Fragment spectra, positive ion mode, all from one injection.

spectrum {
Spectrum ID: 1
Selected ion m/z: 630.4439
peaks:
(131.075 999)
(563.378 179) "C29H55O10+ (CH9NO2 lost)"
(103.080 145)
(189.116 100)
(117.096 84)
(132.078 77)
(175.137 63)
(247.159 42)
}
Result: Ion formula probably C30H64NO12+. Confidence 0.57. Eluted at 352 s.

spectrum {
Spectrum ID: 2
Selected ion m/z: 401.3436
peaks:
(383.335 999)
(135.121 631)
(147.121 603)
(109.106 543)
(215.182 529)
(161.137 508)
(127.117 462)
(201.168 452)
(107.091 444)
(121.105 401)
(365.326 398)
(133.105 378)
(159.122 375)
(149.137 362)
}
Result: The ion is C27H45O2+. Much of the strong signal is not assigned to this ion. Eluted at 359 s.

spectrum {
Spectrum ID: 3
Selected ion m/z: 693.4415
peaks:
(693.441 999) "C33H66NaO13+ (precursor)"
(621.419 112)
(622.424 35)
(131.076 17)
(367.247 9)
(132.077 8)
(351.252 7) "C19H36NaO4+"
(623.427 5)
}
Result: C33H66NaO13+; most likely C33H66O13 as [M+Na]+. No structure assigned. Another ion of the same compound would help confirm this. Confidence 0.84. Eluted at 367 s.

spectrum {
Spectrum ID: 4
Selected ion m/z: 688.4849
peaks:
(131.075 999)
(117.096 126)
(621.418 122)
(189.115 112)
(175.136 97)
(103.080 83)
(132.078 70)
(247.156 58) "C12H23O5+"
(688.482 38) "C33H70NO13+ (precursor)"
(233.177 33)
(305.199 27)
}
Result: Ion formula probably C33H70NO13+. A better scan would help confirm this. Confidence 0.83. Eluted at 367 s.

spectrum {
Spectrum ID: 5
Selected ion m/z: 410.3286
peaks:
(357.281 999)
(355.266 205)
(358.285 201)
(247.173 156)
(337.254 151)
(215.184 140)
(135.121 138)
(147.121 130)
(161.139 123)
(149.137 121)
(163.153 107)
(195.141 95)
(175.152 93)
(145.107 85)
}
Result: Tentatively Deoxycholic acid, CC(CCC(=O)O)C1CCC2C3CCC4CC(O)CCC4(C)C3CC(O)C12C or a related isomer (C24H40O4, [M+NH4]+). Much of the strong signal is not assigned to this ion. Eluted at 377 s.

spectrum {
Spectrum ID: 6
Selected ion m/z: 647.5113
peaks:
(279.235 999) "C18H31O2+"
(297.245 257) "C18H33O3+"
(280.237 220)
(261.225 207) "C18H29O+"
(243.213 75) "C18H27+"
(95.092 66)
(109.106 66)
(262.228 58)
(357.282 55)
(298.250 52)
(355.266 47) "C24H35O2+"
(123.123 45)
(137.137 44)
(315.253 42) "C18H35O4+"
}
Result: Ion formula probably C36H71O9+. Confidence 0.57. Eluted at 378 s.

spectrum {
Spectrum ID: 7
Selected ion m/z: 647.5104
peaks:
(279.235 999) "C18H31O2+"
(297.246 229) "C18H33O3+"
(280.238 219)
(261.224 217) "C18H29O+"
(357.282 99)
(109.107 86)
(243.215 69)
(123.120 65)
(298.249 51)
(161.137 50)
(135.123 48)
(262.230 42)
(165.133 41)
(133.108 36)
}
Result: Ion formula probably C36H71O9+. Confidence 0.57. Eluted at 383 s.

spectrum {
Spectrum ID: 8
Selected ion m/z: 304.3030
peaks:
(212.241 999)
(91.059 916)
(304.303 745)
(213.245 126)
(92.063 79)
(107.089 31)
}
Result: Ion formula probably C21H38N+. A better scan would help confirm this. Much of the strong signal is not assigned to this ion. Eluted at 390 s.

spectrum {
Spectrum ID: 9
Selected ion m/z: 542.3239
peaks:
(483.251 999) "C23H41NaO7P+ (C3H9N lost)"
(104.112 413)
(484.254 318)
(542.325 258) "C26H50NNaO7P+ (precursor)"
(146.987 243)
(337.276 161)
(184.078 160) "C12H10NO+"
(86.103 95)
(498.493 63)
(395.486 52)
(439.230 45)
(421.127 40)
(105.117 38)
(485.254 37)
}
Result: C26H50NNaO7P+; most likely C26H50NO7P as [M+Na]+. No structure assigned. Class: Glycerophospholipids. Confidence 0.96. Eluted at 393 s.

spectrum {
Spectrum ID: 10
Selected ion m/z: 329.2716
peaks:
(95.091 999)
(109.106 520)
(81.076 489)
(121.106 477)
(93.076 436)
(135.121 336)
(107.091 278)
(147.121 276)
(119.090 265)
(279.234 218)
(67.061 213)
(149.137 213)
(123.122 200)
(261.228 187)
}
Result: The ion is C19H37O4+. Much of the strong signal is not assigned to this ion. Eluted at 401 s.

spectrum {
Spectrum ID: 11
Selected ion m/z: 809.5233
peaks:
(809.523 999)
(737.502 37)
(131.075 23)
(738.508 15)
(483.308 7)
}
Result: Ion formula probably C39H78NaO15+. Another ion of the same compound would help confirm this. Eluted at 401 s.

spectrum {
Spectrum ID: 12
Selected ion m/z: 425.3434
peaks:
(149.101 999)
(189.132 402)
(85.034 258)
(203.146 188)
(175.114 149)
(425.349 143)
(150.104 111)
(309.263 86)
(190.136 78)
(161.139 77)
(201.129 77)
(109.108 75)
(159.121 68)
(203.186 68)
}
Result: Ion formula probably C29H45O2+. Much of the strong signal is not assigned to this ion. Eluted at 408 s.

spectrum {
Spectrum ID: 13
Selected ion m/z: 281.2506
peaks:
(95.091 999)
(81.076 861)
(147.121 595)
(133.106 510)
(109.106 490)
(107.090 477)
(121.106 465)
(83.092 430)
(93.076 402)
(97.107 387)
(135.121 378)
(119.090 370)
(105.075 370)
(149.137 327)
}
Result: The ion is C18H33O2+. Much of the strong signal is not assigned to this ion. Eluted at 410 s.

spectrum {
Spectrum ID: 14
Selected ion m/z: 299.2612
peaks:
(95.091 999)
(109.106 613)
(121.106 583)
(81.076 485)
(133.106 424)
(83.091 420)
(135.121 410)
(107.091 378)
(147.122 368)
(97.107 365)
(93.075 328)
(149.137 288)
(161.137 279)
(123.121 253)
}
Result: Ion formula probably C18H35O3+. A better scan would help confirm this. Much of the strong signal is not assigned to this ion. Eluted at 410 s.

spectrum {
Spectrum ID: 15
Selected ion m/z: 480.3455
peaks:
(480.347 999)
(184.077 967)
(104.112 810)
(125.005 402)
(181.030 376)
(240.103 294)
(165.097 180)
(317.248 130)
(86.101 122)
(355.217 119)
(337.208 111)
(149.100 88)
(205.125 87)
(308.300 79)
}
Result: Ion formula probably C24H51NO6P+. A better scan would help confirm this. Eluted at 417 s.

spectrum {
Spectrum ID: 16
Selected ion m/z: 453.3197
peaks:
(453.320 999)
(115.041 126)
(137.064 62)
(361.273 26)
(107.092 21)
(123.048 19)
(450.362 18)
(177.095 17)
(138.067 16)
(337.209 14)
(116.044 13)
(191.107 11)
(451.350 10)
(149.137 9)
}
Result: The ion is C24H46NaO6+. A better scan would help confirm this. Eluted at 418 s.

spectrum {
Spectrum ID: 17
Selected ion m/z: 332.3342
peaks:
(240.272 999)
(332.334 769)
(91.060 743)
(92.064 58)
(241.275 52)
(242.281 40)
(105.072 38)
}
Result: Benzyl-dimethyl-tetradecylammonium, CCCCCCCCCCCCCC[N+](C)(C)Cc1ccccc1 or a close isomer (C23H42N, [M]+). Much of the strong signal is not assigned to this ion. Eluted at 425 s.

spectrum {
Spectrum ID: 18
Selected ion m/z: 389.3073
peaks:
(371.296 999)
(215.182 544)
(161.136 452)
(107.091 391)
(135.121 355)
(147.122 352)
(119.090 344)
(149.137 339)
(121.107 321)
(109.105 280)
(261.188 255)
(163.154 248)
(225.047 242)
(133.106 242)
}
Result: Tentatively Methyl Deoxycholate, COC(=O)CCC(C)C1CCC2C3CCC4CC(O)CCC4(C)C3CC(O)C12C or a related isomer (C25H42O4, [M+H-H2O]+). Much of the strong signal is not assigned to this ion. Eluted at 428 s.

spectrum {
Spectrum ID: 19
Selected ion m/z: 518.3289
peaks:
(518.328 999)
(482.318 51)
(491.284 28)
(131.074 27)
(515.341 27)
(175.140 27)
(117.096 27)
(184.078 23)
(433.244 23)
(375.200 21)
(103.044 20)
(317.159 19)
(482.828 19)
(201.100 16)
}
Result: Ion formula probably C26H49NO7P+. A better scan would help confirm this. Eluted at 431 s.

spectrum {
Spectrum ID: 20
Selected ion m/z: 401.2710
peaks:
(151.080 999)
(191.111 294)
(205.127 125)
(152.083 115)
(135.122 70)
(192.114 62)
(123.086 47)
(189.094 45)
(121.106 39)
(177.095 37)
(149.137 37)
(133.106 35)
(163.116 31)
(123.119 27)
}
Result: Ion formula probably C25H37O4+. A better scan would help confirm this. Much of the strong signal is not assigned to this ion. Eluted at 433 s.

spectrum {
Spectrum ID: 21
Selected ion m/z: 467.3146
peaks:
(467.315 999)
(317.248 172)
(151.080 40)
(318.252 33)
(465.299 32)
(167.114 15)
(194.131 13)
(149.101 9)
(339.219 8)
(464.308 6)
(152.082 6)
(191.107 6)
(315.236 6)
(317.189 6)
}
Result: Ion formula probably C28H44NaO4+. A better scan would help confirm this. Confidence 0.80. Eluted at 438 s.

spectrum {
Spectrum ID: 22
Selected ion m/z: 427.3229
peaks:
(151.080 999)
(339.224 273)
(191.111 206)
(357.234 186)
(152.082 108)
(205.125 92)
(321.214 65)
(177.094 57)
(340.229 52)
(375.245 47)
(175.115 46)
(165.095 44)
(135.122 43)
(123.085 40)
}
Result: C28H43O3+; most likely C28H42O3 as [M+H]+. No structure assigned. Much of the strong signal is not assigned to this ion. Eluted at 438 s.

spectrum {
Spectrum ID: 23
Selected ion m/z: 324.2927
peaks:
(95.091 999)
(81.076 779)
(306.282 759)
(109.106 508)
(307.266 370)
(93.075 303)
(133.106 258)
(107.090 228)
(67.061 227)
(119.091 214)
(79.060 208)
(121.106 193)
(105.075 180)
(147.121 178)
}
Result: The ion is C20H38NO2+. A better scan would help confirm this. Much of the strong signal is not assigned to this ion. Eluted at 441 s.

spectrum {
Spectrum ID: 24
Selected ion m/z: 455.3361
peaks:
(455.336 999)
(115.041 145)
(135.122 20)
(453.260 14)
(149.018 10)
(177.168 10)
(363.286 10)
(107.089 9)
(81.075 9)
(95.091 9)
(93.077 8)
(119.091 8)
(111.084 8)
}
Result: The ion is C24H48NaO6+. A better scan would help confirm this. Eluted at 444 s.

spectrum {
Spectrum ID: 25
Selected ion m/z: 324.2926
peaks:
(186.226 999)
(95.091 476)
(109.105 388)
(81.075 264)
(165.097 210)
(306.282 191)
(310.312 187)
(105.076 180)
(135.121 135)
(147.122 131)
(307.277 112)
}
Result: Ion formula probably C20H38NO2+. Much of the strong signal is not assigned to this ion. Eluted at 452 s.

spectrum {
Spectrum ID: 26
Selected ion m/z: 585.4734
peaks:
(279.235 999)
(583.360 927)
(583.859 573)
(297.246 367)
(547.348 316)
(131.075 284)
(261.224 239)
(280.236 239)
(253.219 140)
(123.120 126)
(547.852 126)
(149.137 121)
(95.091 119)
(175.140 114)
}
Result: Ion formula probably C34H65O7+. A better scan would help confirm this. Much of the strong signal is not assigned to this ion. Eluted at 454 s.

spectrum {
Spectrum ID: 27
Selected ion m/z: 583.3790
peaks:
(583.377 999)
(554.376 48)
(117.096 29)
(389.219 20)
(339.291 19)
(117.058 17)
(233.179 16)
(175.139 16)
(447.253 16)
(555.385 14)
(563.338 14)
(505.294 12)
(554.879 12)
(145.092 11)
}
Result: Precursor loses CO to 555.385. Eluted at 475 s.

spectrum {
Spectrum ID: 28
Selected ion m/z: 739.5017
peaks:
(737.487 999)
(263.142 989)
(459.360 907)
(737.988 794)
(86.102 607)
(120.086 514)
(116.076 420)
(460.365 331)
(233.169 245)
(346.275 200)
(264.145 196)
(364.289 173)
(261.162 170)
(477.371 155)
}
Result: Ion formula probably C42H67N4O7+. A better scan would help confirm this. Eluted at 476 s.

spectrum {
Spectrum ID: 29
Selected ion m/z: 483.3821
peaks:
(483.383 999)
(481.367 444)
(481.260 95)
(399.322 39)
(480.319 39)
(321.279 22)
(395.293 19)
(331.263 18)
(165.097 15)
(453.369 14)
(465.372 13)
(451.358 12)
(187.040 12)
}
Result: Ion formula probably C30H52NaO3+. A better scan would help confirm this. Eluted at 492 s.

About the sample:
Species: Mus musculus
Instrument: impact
Sample: infection phase: post; time: day 28 post-infection; treatment: uninfected control; material: feces; extract: 50% methanol; method: LC-MS C18 positive ESI, maXis Impact; latitude and longitude as deposited: 32.84 N, 117.26 W; health: healthy
